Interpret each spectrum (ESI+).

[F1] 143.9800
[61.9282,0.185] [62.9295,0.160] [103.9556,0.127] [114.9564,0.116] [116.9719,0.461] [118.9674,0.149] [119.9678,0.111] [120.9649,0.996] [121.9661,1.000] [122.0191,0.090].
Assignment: Reads as inorganic or metal-containing ion. RT = 135 s

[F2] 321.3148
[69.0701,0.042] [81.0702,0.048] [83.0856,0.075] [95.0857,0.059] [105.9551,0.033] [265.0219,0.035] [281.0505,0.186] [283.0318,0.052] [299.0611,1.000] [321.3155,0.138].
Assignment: No annotation. RT = 165 s

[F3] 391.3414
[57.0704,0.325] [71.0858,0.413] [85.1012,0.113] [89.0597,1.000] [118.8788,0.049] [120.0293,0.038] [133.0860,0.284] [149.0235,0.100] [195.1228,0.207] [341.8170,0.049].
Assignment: Tentatively 2-[2-[2-(2-tetradecoxyethoxy)ethoxy]ethoxy]ethanol, CCCCCCCCCCCCCCOCCOCCOCCOCCO or a related isomer (C22H46O5, [M+H]+). RT = 167 s.
Candidates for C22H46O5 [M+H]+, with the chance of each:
  2-[2-[2-(2-tetradecoxyethoxy)ethoxy]ethoxy]ethanol, CCCCCCCCCCCCCCOCCOCCOCCOCCO, p=38%
  none of these, p=62%

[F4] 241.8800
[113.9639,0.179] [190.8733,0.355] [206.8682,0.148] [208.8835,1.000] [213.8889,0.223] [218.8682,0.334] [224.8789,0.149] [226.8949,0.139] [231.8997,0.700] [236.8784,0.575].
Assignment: Reads as inorganic or metal-containing ion. RT = 129 s

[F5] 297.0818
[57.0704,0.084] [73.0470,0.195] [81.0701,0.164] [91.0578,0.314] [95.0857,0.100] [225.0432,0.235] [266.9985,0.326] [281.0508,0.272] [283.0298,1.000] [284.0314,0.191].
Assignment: Reads as metal adduct ion. RT = 160 s

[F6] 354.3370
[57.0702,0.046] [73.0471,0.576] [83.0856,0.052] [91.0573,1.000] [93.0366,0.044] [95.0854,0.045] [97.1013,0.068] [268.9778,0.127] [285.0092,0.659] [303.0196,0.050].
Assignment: Ion C22H44NO2+, likely [M+NH4]+ of C22H40O2; structure open. Some main peaks are unassigned, so the spectrum may be mixed. RT = 164 s

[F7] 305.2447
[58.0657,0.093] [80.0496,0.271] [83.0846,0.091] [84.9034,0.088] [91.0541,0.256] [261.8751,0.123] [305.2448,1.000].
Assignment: Ion formula C18H34NaO2+; adduct and structure open. This ion alone may not settle the call. RT = 153 s

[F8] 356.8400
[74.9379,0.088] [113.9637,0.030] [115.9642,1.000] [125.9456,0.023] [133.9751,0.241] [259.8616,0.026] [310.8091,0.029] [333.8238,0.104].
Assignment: Reads as inorganic or metal-containing ion. RT = 139 s

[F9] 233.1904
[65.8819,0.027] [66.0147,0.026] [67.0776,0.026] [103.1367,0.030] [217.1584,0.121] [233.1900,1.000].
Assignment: Ion formula probably C16H25O+. RT = 147 s.
Candidates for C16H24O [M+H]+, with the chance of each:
  1-(2,6,6-Trimethyl-2-cyclohexen-1-yl)-1,6-heptadien-3-one, C=CCCC(=O)C=CC1C(C)=CCCC1(C)C, p=28%
  none of these, p=72%

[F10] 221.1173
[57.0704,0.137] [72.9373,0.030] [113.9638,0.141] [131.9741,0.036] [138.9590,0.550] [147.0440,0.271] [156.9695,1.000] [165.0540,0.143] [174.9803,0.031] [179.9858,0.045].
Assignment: Precursor loses C4H8 to 165.0540. Ion C13H17O3+, likely [M+H]+ of C13H16O3; structure open. Some main peaks are unassigned, so the spectrum may be mixed. RT = 148 s

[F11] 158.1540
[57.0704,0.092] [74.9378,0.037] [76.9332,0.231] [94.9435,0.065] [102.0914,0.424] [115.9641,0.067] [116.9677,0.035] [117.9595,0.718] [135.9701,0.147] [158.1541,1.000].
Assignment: Precursor loses C4H8 to 102.0914. Ion formula probably C9H20NO+. RT = 138 s

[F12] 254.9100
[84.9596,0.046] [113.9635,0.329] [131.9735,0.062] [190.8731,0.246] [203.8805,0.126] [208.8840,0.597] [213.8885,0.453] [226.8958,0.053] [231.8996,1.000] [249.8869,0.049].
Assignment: Reads as inorganic or metal-containing ion. RT = 132 s

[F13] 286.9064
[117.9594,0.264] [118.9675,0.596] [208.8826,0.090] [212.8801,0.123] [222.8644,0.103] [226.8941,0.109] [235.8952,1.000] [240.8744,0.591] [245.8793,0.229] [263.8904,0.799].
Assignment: Reads as inorganic or metal-containing ion. RT = 133 s

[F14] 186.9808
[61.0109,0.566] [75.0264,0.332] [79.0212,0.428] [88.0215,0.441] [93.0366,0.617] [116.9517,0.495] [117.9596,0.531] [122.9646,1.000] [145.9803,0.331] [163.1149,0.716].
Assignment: Reads as inorganic or metal-containing ion. This scan alone may not settle the call. RT = 133 s

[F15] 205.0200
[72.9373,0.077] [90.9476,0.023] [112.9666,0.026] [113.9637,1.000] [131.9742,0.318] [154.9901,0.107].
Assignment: Reads as inorganic or metal-containing ion. RT = 152 s

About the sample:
Mass spectrometer: Q Exactive
Sample metadata: run type: blank
Dataset: ABX 3D Mouse Plates 22-28
